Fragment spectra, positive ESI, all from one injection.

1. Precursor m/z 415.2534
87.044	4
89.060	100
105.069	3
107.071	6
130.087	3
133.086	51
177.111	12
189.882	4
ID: Fragments with one fitting formula: 133.086 C6H13O3+, 89.060 C4H9O2+. No formula scored well. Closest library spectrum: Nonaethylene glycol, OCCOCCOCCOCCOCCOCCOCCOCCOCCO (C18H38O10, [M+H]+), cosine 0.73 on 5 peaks; too weak to name it. Eluted at 249 s.

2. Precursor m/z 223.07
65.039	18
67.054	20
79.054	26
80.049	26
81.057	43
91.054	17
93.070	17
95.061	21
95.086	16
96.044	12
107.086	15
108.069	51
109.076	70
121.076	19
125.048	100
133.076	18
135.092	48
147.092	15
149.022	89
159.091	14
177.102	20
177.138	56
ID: Fragments with one fitting formula: 147.092 C9H11N2+, 135.092 C8H11N2+, 133.076 C8H9N2+, 121.076 C7H9N2+, 109.076 C6H9N2+, 96.044 C5H6NO+, 93.070 C7H9+, 91.054 C7H7+, 80.049 C5H6N+, 79.054 C6H7+, 67.054 C5H7+, 65.039 C5H5+. No formula scored well. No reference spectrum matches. Eluted at 246 s.

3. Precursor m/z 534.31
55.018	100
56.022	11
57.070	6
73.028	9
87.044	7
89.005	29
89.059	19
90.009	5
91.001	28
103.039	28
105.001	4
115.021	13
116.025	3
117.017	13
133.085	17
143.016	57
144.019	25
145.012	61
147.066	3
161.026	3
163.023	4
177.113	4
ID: Fragments with one fitting formula: 103.039 C4H7O3+, 89.059 C4H9O2+, 87.044 C4H7O2+, 73.028 C3H5O2+, 57.070 C4H9+, 55.018 C3H3O+. No formula scored well. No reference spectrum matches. Eluted at 247 s.

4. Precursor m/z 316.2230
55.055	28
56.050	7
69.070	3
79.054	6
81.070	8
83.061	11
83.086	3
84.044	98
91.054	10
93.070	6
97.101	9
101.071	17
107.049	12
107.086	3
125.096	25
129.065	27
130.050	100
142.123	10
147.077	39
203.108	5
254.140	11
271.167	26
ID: Fragments with one fitting formula: 147.077 C5H11N2O3+, 130.050 C5H8NO3+, 125.096 C8H13O+, 107.049 C7H7O+, 101.071 C4H9N2O+, 97.101 C7H13+, 93.070 C7H9+, 91.054 C7H7+, 84.044 C4H6NO+, 83.061 C4H7N2+, 81.070 C6H9+, 79.054 C6H7+, 56.050 C3H6N+, 55.055 C4H7+. No formula scored well. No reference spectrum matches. Eluted at 246 s.

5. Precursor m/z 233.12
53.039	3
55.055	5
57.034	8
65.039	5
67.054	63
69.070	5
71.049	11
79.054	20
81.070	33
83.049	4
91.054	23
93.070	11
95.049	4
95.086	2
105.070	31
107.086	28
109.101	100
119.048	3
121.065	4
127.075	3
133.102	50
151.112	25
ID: Fragments with one fitting formula: 109.101 C8H13+, 81.070 C6H9+, 71.049 C4H7O+, 67.054 C5H7+, 57.034 C3H5O+, 55.055 C4H7+. No formula scored well. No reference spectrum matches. Eluted at 244 s.

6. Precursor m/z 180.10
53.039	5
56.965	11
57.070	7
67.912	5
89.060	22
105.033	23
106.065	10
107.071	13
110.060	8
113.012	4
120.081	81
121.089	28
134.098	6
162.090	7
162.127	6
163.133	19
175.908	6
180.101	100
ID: Fragments with one fitting formula: 110.060 C6H8NO+, 106.065 C7H8N+, 89.060 C4H9O2+, 57.070 C4H9+, 53.039 C4H5+. No formula scored well. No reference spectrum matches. Eluted at 248 s.

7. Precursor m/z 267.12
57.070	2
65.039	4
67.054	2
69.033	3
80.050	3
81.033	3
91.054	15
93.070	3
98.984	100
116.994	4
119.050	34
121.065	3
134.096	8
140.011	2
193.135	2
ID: Fragments with one fitting formula: 134.096 C9H12N+, 91.054 C7H7+. No formula scored well. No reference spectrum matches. Eluted at 245 s.

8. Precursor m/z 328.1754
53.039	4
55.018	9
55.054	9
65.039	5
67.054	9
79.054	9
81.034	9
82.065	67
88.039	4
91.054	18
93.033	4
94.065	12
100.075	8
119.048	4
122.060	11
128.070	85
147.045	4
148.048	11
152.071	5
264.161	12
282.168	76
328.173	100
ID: Fragments with one fitting formula: 122.060 C7H8NO+, 100.075 C5H10NO+, 94.065 C6H8N+, 91.054 C7H7+, 88.039 C3H6NO2+, 82.065 C5H8N+, 81.034 C5H5O+, 79.054 C6H7+, 67.054 C5H7+, 65.039 C5H5+, 55.054 C4H7+, 55.018 C3H3O+, 53.039 C4H5+. No formula scored well. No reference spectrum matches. Eluted at 249 s.

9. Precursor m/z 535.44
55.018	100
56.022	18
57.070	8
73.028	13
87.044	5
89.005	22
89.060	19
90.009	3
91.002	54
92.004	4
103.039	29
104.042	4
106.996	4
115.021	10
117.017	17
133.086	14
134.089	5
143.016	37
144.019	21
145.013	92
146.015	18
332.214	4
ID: Fragments with one fitting formula: 133.086 C6H13O3+, 103.039 C4H7O3+, 89.060 C4H9O2+, 73.028 C3H5O2+, 57.070 C4H9+, 55.018 C3H3O+. No formula scored well. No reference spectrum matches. Eluted at 247 s.

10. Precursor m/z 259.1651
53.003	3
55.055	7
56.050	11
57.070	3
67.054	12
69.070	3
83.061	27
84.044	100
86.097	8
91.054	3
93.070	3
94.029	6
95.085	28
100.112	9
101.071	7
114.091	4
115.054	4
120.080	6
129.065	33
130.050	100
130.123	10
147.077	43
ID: Fragments with one fitting formula: 147.077 C5H11N2O3+, 130.050 C5H8NO3+, 101.071 C4H9N2O+, 100.112 C6H14N+, 95.085 C7H11+, 86.097 C5H12N+, 84.044 C4H6NO+, 83.061 C4H7N2+, 67.054 C5H7+, 56.050 C3H6N+, 55.055 C4H7+. No formula scored well. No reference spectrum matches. Eluted at 250 s.

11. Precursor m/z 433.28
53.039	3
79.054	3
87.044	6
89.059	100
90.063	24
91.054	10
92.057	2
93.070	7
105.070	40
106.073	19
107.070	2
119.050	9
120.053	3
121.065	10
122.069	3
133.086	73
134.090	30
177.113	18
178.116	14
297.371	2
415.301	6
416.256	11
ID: Fragments with one fitting formula: 133.086 C6H13O3+, 121.065 C8H9O+, 105.070 C8H9+, 93.070 C7H9+, 91.054 C7H7+, 89.059 C4H9O2+, 87.044 C4H7O2+. No formula scored well. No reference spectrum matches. Eluted at 244 s.

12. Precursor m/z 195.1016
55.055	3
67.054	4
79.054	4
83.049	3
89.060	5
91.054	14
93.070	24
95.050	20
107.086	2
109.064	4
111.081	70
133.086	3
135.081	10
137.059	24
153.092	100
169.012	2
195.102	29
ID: Fragments with one fitting formula: 111.081 C7H11O+, 95.050 C6H7O+, 93.070 C7H9+, 91.054 C7H7+. No formula scored well. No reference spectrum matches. Eluted at 249 s.

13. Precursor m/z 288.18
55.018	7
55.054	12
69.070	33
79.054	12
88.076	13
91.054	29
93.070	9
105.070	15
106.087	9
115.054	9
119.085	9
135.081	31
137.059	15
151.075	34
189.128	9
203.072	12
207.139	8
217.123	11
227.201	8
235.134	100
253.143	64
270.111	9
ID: Fragments with one fitting formula: 106.087 C4H12NO2+, 105.070 C8H9+, 93.070 C7H9+, 91.054 C7H7+, 88.076 C4H10NO+, 79.054 C6H7+, 69.070 C5H9+, 55.054 C4H7+, 55.018 C3H3O+. No formula scored well. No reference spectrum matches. Eluted at 246 s.

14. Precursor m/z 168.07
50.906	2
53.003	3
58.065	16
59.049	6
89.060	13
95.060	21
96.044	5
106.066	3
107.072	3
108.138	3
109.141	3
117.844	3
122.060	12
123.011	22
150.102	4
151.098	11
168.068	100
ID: Fragments with one fitting formula: 95.060 C5H7N2+, 89.060 C4H9O2+, 59.049 C3H7O+, 58.065 C3H8N+. No formula scored well. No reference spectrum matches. Eluted at 248 s.

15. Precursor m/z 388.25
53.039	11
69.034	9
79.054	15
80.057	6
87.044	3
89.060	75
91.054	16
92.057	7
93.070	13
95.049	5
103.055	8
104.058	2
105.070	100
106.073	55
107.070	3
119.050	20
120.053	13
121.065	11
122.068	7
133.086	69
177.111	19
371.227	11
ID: Fragments with one fitting formula: 133.086 C6H13O3+, 121.065 C8H9O+, 105.070 C8H9+, 103.055 C8H7+, 93.070 C7H9+, 91.054 C7H7+, 89.060 C4H9O2+, 79.054 C6H7+, 69.034 C4H5O+, 53.039 C4H5+. No formula scored well. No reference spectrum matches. Eluted at 246 s.

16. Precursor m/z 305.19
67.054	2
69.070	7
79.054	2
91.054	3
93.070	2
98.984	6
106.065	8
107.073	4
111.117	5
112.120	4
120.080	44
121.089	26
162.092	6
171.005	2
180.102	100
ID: Fragments with one fitting formula: 69.070 C5H9+. No formula scored well. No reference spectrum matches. Eluted at 247 s.

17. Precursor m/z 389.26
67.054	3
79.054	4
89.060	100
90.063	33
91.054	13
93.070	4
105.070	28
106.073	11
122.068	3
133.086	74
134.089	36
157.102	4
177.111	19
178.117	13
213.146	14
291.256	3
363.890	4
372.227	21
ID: Fragments with one fitting formula: 133.086 C6H13O3+, 105.070 C8H9+, 91.054 C7H7+, 89.060 C4H9O2+. No formula scored well. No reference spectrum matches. Eluted at 248 s.

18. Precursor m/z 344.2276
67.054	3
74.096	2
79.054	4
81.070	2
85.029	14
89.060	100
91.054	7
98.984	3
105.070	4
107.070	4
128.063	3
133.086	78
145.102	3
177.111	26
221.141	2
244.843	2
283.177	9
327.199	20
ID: Fragments with one fitting formula: 133.086 C6H13O3+, 91.054 C7H7+, 89.060 C4H9O2+, 85.029 C4H5O2+. No formula scored well. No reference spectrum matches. Eluted at 251 s.

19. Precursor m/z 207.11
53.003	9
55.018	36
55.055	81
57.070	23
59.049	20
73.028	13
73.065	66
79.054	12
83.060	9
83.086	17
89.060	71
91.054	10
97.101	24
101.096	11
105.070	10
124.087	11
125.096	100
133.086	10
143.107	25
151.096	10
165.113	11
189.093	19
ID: Fragments with one fitting formula: 165.113 C8H13N4+, 143.107 C8H15O2+, 133.086 C6H13O3+, 125.096 C8H13O+, 101.096 C6H13O+, 97.101 C7H13+, 89.060 C4H9O2+, 83.086 C6H11+, 83.060 C4H7N2+, 79.054 C6H7+, 73.065 C4H9O+, 73.028 C3H5O2+, 59.049 C3H7O+, 57.070 C4H9+, 55.018 C3H3O+. No formula scored well. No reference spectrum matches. Eluted at 249 s.

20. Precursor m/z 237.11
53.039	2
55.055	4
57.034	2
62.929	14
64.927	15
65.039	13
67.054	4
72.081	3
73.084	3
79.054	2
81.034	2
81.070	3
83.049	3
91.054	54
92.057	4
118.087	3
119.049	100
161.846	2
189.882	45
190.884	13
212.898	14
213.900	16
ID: Fragments with one fitting formula: 65.039 C5H5+. No formula scored well. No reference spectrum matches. Eluted at 244 s.

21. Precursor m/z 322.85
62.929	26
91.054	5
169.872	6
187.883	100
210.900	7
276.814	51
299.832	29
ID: Likely inorganic or metal-containing ion. Eluted at 250 s.

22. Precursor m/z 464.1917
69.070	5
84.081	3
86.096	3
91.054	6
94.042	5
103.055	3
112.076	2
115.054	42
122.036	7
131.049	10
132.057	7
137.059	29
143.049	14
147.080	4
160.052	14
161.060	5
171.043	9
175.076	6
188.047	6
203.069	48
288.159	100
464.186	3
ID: Fragments with one fitting formula: 115.054 C9H7+, 91.054 C7H7+, 69.070 C5H9+. No formula scored well. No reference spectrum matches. Eluted at 247 s.

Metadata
Species: Homo sapiens
Instrument: Q Exactive
Preparation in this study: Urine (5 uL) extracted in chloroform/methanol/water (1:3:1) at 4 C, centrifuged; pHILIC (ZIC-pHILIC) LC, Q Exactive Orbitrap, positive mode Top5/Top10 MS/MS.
Run details: method: pHILIC, Q Exactive, positive mode MS/MS; material: urine; extract: chloroform/methanol/water (1:3:1); smoking: ExSmoker; clinical group: resistant hypertension patients
Project: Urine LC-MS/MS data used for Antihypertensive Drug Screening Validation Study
